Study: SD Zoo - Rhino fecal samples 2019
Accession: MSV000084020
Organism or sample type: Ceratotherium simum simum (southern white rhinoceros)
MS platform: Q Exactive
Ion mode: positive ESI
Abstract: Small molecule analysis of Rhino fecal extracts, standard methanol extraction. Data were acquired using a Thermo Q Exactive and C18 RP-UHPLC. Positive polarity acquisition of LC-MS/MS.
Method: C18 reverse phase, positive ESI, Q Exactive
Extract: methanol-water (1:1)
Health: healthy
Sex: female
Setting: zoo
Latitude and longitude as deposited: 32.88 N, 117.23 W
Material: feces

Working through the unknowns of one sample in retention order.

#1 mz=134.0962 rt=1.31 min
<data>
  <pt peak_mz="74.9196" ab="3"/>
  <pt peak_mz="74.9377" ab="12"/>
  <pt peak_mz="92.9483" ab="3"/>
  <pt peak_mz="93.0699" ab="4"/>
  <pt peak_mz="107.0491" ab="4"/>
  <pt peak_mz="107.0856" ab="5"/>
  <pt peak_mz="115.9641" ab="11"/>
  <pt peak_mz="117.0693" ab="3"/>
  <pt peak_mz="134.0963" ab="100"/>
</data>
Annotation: Ion formula C9H12N+; adduct and structure open. Possibly formed in the source.

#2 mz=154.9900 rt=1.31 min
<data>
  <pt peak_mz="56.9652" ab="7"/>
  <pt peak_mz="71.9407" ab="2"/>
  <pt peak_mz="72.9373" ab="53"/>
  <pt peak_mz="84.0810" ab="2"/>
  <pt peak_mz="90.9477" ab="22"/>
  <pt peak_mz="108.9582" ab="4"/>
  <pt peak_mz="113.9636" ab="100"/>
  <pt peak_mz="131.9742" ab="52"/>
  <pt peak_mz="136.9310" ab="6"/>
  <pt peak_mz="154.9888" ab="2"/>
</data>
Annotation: Likely inorganic or metal-containing ion. Estimated probability 0.80.

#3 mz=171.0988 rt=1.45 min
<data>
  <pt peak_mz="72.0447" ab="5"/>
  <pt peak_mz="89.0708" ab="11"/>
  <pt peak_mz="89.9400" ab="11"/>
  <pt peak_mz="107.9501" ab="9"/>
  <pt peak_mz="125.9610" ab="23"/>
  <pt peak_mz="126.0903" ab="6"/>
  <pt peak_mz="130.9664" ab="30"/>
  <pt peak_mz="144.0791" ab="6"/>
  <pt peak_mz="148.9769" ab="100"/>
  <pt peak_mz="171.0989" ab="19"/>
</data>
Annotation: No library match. No formula scored well.
